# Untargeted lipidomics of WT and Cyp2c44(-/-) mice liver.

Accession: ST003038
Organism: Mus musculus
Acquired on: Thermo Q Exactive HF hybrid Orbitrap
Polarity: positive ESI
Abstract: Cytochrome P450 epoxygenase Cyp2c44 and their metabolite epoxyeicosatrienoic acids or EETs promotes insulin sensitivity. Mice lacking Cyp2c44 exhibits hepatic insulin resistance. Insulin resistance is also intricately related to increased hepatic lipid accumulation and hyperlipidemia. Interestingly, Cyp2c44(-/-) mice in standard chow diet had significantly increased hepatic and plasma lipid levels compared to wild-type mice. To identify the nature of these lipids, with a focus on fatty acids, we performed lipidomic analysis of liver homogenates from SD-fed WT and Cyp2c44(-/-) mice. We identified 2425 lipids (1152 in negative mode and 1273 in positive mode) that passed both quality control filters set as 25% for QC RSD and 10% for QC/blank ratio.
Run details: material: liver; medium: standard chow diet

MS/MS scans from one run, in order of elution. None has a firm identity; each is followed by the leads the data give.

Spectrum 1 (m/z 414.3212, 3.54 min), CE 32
**Very strong** 95.0855 [C7H11+] / 109.1009 [C8H13+] / 123.0804
**Strong** 69.0697 [C5H9+] / 81.0699 [C6H9+] / 83.0852 [C6H11+] / 97.0646 [C6H9O+] / 113.0594 [C6H9O2+] / 123.1165 / 337.2732 [C21H37O3+ loss of C2H7NO2]
Interpretation: Ion formula probably C23H44NO5+. The spectrum may be mixed.

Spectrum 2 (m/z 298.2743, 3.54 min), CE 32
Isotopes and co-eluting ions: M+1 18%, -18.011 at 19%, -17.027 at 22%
**Very strong** 280.2636 [C18H34NO+ loss of H2O]
**Medium** 55.0544 [C4H7+] / 56.0496 [C3H6N+] / 67.0542 [C5H7+] / 69.0698 [C5H9+] / 81.0698 [C6H9+] / 95.0854 [C7H11+] / 250.2529 [C17H32N+ loss of CH4O2] / 266.1834 / 280.2339
Interpretation: Probably SPB 18:2;O2, C18H35NO2, as [M+H]+.

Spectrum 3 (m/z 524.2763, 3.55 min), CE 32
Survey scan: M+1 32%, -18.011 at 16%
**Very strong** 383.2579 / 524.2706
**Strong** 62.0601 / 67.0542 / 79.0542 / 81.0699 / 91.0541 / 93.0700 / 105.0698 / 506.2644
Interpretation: Mass differences fit H2O to 506.2644, C2H8NO4P to 383.2579. Tentative formulas, best first: C27H43NO7P+ (100% of fragment height); C29H38N3O6+ (96% of fragment height); C25H44NNaO7P+ (100% of fragment height). Top candidate: [M+H]+ of C27H42NO7P. Assuming C27H43NO7P+: main product ions: 506.2644 C27H41NO6P+, 383.2579 C25H35O3+, 105.0698 C8H9+, 93.0700 C7H9+, 91.0541 C7H7+, 81.0699 C6H9+, 79.0542 C6H7+, 67.0542 C5H7+, 62.0601 C2H8NO+. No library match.

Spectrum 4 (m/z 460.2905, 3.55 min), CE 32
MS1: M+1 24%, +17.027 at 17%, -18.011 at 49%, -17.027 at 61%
**Very strong** 95.0854 [C7H11+] / 97.0647 [C6H9O+] / 99.0439 [C5H7O2+] / 113.0595 [C6H9O2+] / 123.0801
**Strong** 55.0543 [C4H7+] / 69.0696 [C5H9+] / 101.0596 [C5H9O2+] / 109.1007 [C8H13+] / 111.0802 [C7H11O+]
Interpretation: Ion C23H42NO8+, likely [M+NH4]+ of C23H38O8; structure open.

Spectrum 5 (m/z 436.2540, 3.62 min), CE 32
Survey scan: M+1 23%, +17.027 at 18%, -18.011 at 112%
**Very strong** 97.0648 [C6H9O+] / 99.0439 [C5H7O2+] / 113.0596 [C6H9O2+] / 123.0802 / 436.2499 [C20H38NO9+ (precursor)]
**Strong** 57.0337 [C3H5O+] / 101.0595 [C5H9O2+] / 115.0755 [C6H11O2+] / 127.1113 [C8H15O+] / 157.0858 [C8H13O3+]
Interpretation: Ion C20H38NO9+, likely [M+NH4]+ of C20H34O9; structure open.

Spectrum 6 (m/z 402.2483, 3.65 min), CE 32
**Very strong** 69.0698 [C5H9+] / 95.0853 [C7H11+] / 97.0646 [C6H9O+] / 99.0439 [C5H7O2+] / 109.1011 [C8H13+] / 123.0802 / 367.2850
**Strong** 111.0803 [C7H11O+] / 113.0594 [C6H9O2+] / 123.1162
Interpretation: Ion formula probably C20H36NO7+. The spectrum may be mixed.

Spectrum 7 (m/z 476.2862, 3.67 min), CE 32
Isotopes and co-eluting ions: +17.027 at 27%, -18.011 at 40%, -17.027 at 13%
**Very strong** 335.2578 [C21H35O3+ loss of C2H7NO6]
**Strong** 67.0541 [C5H7+] / 69.0698 [C5H9+] / 81.0698 [C6H9+] / 93.0698 [C7H9+] / 95.0854 [C7H11+] / 97.0647 [C6H9O+] / 99.0438 [C5H7O2+] / 113.0595 [C6H9O2+] / 123.0801
Interpretation: Ion formula probably C23H42NO9+.

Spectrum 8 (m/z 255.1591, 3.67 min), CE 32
**Very strong** 95.0854 [C7H11+ loss of C7H12O4] / 97.0647 [C6H9O+ loss of C8H14O3] / 99.0439 [C5H7O2+ loss of C9H16O2] / 109.1010 [C8H13+ loss of C6H10O4] / 111.0439 [C6H7O2+ loss of C8H16O2] / 121.1009 / 123.0802 / 137.0958 [C9H13O+ loss of C5H10O3] / 237.1846
**Strong** 69.0698 [C5H9+ loss of C9H14O4]
Interpretation: Ion C14H23O4+, likely [M+H]+ of C14H22O4; structure open. The spectrum may be mixed.
